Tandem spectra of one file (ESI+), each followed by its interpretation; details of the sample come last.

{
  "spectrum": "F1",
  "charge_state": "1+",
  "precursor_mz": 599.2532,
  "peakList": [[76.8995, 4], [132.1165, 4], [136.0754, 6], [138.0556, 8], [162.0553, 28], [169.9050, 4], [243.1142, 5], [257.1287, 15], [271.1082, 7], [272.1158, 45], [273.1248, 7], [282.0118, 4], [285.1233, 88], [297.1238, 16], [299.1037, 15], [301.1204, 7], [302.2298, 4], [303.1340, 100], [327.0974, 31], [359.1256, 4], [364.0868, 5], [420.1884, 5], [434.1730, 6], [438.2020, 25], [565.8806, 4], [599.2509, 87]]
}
Likely formula C33H34N4O7 ([M+H]+, ion C33H35N4O7+). Class: Tetrapyrroles and derivatives. Elutes at 3.7 min.
Peaks:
  136.0754 C8H10NO+
  138.0556 C7H8NO2+
  162.0553 C9H8NO2+
  257.1287 C15H17N2O2+
  271.1082 C15H15N2O3+
  272.1158 C15H16N2O3+•
  273.1248 C15H17N2O3+
  285.1233 C16H17N2O3+
  297.1238 C17H17N2O3+
  299.1037 C16H15N2O4+
  303.1340 C16H19N2O4+
  327.0974 C17H15N2O5+
  359.1256 C18H19N2O6+
  438.2020 C24H28N3O5+
  599.2509 C33H35N4O7+ (precursor)
Possible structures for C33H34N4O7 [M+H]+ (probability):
  6% C=CC1=C(C)C(=Cc2[nH]c(C=C3N=C(C=C4NC(=O)C(C)=C4C4CO4)C(C)=C3CCC(=O)O)c(CCC(=O)O)c2C)NC1=O (in silico)
  3% C=CC1=C(C)C(=Cc2[nH]c(C(=O)c3[nH]c(C=C4NC(=O)C(C)=C4CCC(=O)O)c(CCC(=O)O)c3C)c(C)c2C=C)NC1=O
  3% C=CC1=C(C)C(=Cc2[nH]c(C(=O)c3[nH]c(C=C4NC(=O)C(C)=C4C=C)c(C)c3CCC(=O)O)c(CCC(=O)O)c2C)NC1=O
  88% not listed

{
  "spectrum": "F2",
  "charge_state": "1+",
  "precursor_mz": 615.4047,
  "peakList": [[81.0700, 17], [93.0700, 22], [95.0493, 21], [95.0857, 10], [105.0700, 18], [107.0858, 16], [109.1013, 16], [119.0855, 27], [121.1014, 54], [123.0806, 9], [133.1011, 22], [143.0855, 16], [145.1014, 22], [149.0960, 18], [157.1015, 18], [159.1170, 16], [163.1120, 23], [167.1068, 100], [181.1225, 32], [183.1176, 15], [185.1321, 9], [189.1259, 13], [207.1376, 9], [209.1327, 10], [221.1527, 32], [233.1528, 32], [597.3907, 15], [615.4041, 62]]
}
Ion formula probably C40H55O5+. Elutes at 4.9 min.
Peaks:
  81.0700 C6H9+
  93.0700 C7H9+
  95.0493 C6H7O+
  95.0857 C7H11+
  105.0700 C8H9+
  107.0858 C8H11+
  109.1013 C8H13+
  119.0855 C9H11+
  121.1014 C9H13+
  123.0806 C8H11O+
  133.1011 C10H13+
  143.0855 C11H11+
  145.1014 C11H13+
  149.0960 C10H13O+
  157.1015 C12H13+
  159.1170 C12H15+
  163.1120 C11H15O+
  167.1068 C10H15O2+
  181.1225 C11H17O2+
  183.1176 C14H15+
  185.1321 C14H17+
  207.1376 C13H19O2+
  209.1327 C16H17+
  233.1528 C15H21O2+
  615.4041 C40H55O5+ (precursor)

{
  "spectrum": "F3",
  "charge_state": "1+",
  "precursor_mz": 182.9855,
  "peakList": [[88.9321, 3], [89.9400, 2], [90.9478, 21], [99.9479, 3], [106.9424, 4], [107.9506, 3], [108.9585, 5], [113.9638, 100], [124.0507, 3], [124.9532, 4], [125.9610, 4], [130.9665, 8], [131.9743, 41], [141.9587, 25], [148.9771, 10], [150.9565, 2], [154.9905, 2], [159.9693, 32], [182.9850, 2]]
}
Probably not a sample metabolite as such: iron adduct ion, FeC5H7N2O2+. Elutes at 4.5 min.

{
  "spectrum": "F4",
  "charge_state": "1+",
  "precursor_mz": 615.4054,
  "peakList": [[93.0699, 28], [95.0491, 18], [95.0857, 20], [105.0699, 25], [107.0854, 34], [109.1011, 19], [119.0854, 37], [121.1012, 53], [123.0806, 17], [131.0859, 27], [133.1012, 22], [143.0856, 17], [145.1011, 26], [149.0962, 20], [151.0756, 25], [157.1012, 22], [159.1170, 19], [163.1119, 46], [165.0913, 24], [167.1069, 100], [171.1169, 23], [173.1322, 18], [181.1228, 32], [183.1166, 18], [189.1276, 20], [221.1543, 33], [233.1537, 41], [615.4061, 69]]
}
Ion formula probably C40H55O5+. Elutes at 5.0 min.
Peaks:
  93.0699 C7H9+
  95.0491 C6H7O+
  95.0857 C7H11+
  105.0699 C8H9+
  107.0854 C8H11+
  109.1011 C8H13+
  119.0854 C9H11+
  121.1012 C9H13+
  123.0806 C8H11O+
  131.0859 C10H11+
  133.1012 C10H13+
  143.0856 C11H11+
  145.1011 C11H13+
  149.0962 C10H13O+
  151.0756 C9H11O2+
  157.1012 C12H13+
  159.1170 C12H15+
  163.1119 C11H15O+
  165.0913 C10H13O2+
  167.1069 C10H15O2+
  171.1169 C13H15+
  173.1322 C13H17+
  181.1228 C11H17O2+
  183.1166 C14H15+
  189.1276 C13H17O+
  221.1543 C14H21O2+
  233.1537 C15H21O2+
  615.4061 C40H55O5+ (precursor)

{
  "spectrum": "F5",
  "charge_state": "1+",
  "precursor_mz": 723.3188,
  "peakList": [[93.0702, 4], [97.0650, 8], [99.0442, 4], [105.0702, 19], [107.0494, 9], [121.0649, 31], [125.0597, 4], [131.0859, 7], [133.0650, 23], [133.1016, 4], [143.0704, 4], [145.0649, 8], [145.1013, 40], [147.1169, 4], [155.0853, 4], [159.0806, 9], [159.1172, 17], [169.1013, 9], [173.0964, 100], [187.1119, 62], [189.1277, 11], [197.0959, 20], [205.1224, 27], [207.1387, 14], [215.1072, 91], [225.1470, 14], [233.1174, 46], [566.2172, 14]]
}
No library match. Ranked ion formulas (unconfirmed): C43H47O10+, score 0.27; C34H52NaO15+, score 0.20. By mass alone: 169.1013 C13H13+, 159.1172 C12H15+, 145.1013 C11H13+, 131.0859 C10H11+, 121.0649 C8H9O+, 107.0494 C7H7O+, 105.0702 C8H9+, 97.0650 C6H9O+. Elutes at 3.6 min.

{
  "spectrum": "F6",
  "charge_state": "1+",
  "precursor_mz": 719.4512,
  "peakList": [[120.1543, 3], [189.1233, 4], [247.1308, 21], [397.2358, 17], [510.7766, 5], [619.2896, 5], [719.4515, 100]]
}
Ion formula probably C42H64NaO8+. Elutes at 4.6 min.
Peaks:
  247.1308 C13H20NaO3+
  397.2358 C23H34NaO4+
  719.4515 C42H64NaO8+ (precursor)

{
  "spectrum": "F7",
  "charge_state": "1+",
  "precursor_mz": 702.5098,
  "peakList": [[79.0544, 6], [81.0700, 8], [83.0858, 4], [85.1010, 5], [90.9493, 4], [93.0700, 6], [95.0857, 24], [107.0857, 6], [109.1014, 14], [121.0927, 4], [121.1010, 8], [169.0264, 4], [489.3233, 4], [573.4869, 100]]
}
Tentatively CCC=CCC=CCC=CCCCCCCCC(=O)OC(COC(=O)CCCCCCCCCCCCCCC)COP(=O)(O)OC or a related isomer (C38H69O8P, [M+NH4]+). Class: Glycerophospholipids. Elutes at 4.7 min.
Peaks:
  79.0544 C6H7+
  81.0700 C6H9+
  83.0858 C6H11+
  85.1010 C6H13+
  93.0700 C7H9+
  95.0857 C7H11+
  107.0857 C8H11+
  109.1014 C8H13+
  121.1010 C9H13+
  573.4869 C37H65O4+
Possible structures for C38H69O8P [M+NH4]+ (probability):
  60% CCC=CCC=CCC=CCCCCCCCC(=O)OC(COC(=O)CCCCCCCCCCCCCCC)COP(=O)(O)OC
  4% CCC=CCC=CCC=CCCCCCCCC(=O)OCC(COP(=O)(O)OC)OC(=O)CCCCCCCCCCCCCCC (in silico)
  36% not listed

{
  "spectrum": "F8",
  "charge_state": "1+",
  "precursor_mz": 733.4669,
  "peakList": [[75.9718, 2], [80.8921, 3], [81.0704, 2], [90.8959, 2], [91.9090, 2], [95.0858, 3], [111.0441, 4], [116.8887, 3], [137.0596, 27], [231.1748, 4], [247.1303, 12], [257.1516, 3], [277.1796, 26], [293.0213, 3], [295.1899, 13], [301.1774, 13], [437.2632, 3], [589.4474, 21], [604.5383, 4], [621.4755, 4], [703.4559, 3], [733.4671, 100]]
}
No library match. Ranked ion formulas (unconfirmed): C43H66NaO8+, score 0.12. Losses from the precursor: CH2O to 703.4559. By mass alone: 111.0441 C6H7O2+, 95.0858 C7H11+, 81.0704 C6H9+. Elutes at 4.9 min.

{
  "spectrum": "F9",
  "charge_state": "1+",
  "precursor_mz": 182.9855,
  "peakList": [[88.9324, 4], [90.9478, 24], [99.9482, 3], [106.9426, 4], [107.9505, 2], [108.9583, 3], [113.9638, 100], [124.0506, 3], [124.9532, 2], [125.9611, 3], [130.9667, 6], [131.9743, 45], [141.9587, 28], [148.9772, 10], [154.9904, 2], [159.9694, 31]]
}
Likely inorganic or metal-containing ion. Elutes at 4.6 min.

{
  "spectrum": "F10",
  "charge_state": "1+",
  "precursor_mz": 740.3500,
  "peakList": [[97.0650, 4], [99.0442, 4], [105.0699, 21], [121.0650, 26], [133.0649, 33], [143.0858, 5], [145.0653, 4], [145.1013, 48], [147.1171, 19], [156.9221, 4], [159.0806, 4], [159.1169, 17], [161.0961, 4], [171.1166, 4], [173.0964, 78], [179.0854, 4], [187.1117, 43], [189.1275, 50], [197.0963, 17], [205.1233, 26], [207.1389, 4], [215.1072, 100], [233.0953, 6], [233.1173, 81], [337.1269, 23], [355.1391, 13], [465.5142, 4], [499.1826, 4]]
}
Ion formula probably C36H54NO15+. Elutes at 3.6 min.
Peaks:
  99.0442 C5H7O2+
  105.0699 C8H9+
  121.0650 C8H9O+
  133.0649 C9H9O+
  143.0858 C11H11+
  145.1013 C11H13+
  147.1171 C11H15+
  159.1169 C12H15+
  173.0964 C12H13O+
  187.1117 C13H15O+
  189.1275 C13H17O+
  197.0963 C14H13O+
  205.1233 C13H17O2+
  215.1072 C14H15O2+
  233.0953 C17H13O+
  233.1173 C14H17O3+
  337.1269 C17H21O7+
  355.1391 C17H23O8+
  499.1826 C23H31O12+

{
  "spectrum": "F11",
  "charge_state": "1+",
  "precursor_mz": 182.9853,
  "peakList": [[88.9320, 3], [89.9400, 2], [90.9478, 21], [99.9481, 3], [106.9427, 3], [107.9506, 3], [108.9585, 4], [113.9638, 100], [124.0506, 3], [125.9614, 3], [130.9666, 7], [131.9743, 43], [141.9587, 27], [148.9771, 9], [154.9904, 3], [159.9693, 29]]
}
Likely inorganic or metal-containing ion. Elutes at 4.7 min.

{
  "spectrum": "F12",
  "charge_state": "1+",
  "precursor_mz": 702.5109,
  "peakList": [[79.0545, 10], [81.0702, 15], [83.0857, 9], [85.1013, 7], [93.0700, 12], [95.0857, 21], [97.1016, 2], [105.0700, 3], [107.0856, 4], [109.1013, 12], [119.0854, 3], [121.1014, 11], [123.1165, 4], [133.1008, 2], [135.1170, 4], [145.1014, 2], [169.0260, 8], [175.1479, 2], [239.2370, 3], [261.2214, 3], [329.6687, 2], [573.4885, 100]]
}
Tentatively CCC=CCC=CCC=CCCCCCCCC(=O)OC(COC(=O)CCCCCCCCCCCCCCC)COP(=O)(O)OC or a related isomer (C38H69O8P, [M+NH4]+). Class: Glycerophospholipids. Elutes at 4.8 min.
Peaks:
  79.0545 C6H7+
  81.0702 C6H9+
  83.0857 C6H11+
  85.1013 C6H13+
  93.0700 C7H9+
  95.0857 C7H11+
  109.1013 C8H13+
  121.1014 C9H13+
  169.0260 C4H10O5P+
  573.4885 C37H65O4+
Possible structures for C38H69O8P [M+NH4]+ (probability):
  61% CCC=CCC=CCC=CCCCCCCCC(=O)OC(COC(=O)CCCCCCCCCCCCCCC)COP(=O)(O)OC
  4% CCC=CCC=CCC=CCCCCCCCC(=O)OCC(COP(=O)(O)OC)OC(=O)CCCCCCCCCCCCCCC (in silico)
  35% not listed

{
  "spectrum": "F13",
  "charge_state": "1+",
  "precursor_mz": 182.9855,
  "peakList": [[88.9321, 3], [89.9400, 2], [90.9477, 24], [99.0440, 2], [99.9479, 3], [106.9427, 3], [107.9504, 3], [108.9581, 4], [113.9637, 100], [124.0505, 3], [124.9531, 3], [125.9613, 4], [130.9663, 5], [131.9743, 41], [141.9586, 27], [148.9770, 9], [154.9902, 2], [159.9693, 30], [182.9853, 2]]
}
Likely inorganic or metal-containing ion. Elutes at 4.3 min.

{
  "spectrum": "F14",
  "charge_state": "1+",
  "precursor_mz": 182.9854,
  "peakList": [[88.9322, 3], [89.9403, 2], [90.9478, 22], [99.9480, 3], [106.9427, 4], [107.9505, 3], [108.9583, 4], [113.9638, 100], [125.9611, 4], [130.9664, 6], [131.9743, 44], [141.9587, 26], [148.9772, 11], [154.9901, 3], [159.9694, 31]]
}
Likely inorganic or metal-containing ion. Elutes at 4.8 min.

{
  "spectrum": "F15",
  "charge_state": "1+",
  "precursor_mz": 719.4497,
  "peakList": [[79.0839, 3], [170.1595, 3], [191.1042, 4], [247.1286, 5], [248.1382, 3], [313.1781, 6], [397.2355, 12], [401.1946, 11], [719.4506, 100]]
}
Ion formula probably C42H64NaO8+. Elutes at 4.7 min.
Peaks:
  191.1042 C10H16NaO2+
  313.1781 C18H26NaO3+
  397.2355 C23H34NaO4+
  719.4506 C42H64NaO8+ (precursor)

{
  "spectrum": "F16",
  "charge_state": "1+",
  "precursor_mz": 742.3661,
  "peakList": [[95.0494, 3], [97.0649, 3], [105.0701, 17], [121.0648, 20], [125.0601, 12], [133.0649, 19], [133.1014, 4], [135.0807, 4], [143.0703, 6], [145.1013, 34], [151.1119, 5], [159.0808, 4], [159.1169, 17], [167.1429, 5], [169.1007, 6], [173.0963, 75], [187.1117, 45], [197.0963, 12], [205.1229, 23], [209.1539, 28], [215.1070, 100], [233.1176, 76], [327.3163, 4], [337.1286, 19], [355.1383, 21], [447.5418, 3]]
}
Likely formula C36H52O15 ([M+NH4]+, ion C36H56NO15+). Elutes at 3.8 min.
Peaks:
  105.0701 C8H9+
  121.0648 C8H9O+
  125.0601 C7H9O2+
  133.0649 C9H9O+
  133.1014 C10H13+
  143.0703 C7H11O3+
  145.1013 C11H13+
  151.1119 C10H15O+
  159.1169 C12H15+
  167.1429 C11H19O+
  169.1007 C13H13+
  173.0963 C12H13O+
  187.1117 C13H15O+
  197.0963 C14H13O+
  205.1229 C13H17O2+
  209.1539 C13H21O2+
  215.1070 C14H15O2+
  233.1176 C14H17O3+
  337.1286 C17H21O7+
  355.1383 C17H23O8+

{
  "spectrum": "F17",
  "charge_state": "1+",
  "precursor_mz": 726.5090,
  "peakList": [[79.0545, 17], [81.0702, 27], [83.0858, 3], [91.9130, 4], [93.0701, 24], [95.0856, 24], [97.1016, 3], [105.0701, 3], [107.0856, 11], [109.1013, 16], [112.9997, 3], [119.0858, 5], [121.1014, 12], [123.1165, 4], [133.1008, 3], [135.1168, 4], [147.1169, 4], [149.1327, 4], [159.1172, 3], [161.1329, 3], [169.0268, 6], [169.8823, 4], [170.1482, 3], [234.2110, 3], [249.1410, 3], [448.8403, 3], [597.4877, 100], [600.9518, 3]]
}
Tentatively CCC=CCC=CCC=CCCCCCCCC(=O)OC(COC(=O)CCCCCCCC=CCC=CCCCCC)COP(=O)(O)OC or a related isomer (C40H69O8P, [M+NH4]+). Class: Glycerophospholipids. Elutes at 4.9 min.
Peaks:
  79.0545 C6H7+
  81.0702 C6H9+
  93.0701 C7H9+
  95.0856 C7H11+
  107.0856 C8H11+
  109.1013 C8H13+
  119.0858 C9H11+
  121.1014 C9H13+
  135.1168 C10H15+
  147.1169 C11H15+
  169.0268 C4H10O5P+
Possible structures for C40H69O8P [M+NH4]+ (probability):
  65% CCC=CCC=CCC=CCCCCCCCC(=O)OC(COC(=O)CCCCCCCC=CCC=CCCCCC)COP(=O)(O)OC
  4% CCC=CCC=CCC=CCCCCCCCCCC(=O)OC(COC(=O)CCCCCCCC=CCC=CCCC)COP(=O)(O)OC
  31% not listed

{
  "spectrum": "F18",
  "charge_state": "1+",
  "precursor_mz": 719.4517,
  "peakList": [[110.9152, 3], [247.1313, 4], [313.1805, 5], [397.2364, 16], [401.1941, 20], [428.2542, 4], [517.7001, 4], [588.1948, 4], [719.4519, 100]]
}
Ion formula probably C42H64NaO8+. Elutes at 4.7 min.
Peaks:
  247.1313 C13H20NaO3+
  313.1805 C20H25O3+
  401.1941 C21H30NaO6+
  719.4519 C42H64NaO8+ (precursor)

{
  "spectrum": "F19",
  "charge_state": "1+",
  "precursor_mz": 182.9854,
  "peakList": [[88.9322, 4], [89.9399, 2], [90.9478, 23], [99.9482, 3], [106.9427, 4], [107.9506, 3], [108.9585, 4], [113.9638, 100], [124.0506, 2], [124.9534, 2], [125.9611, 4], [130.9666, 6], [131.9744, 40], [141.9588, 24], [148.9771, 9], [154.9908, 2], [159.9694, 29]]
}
Probably not a sample metabolite as such: iron adduct ion, FeC5H7N2O2+. Elutes at 4.9 min.

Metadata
Sample origin: Cucumis melo (melon)
MS platform: Q Exactive
Study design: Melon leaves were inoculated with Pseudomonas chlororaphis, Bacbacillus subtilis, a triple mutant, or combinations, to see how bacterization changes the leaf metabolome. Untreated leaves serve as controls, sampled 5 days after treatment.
Run details: material: leaves; time: 5 days; treatment: co-inoculation Pseudomonas chlororaphis 1606 + Bacillus subtilis triple mutant
Study: bacterized leaves
Accession: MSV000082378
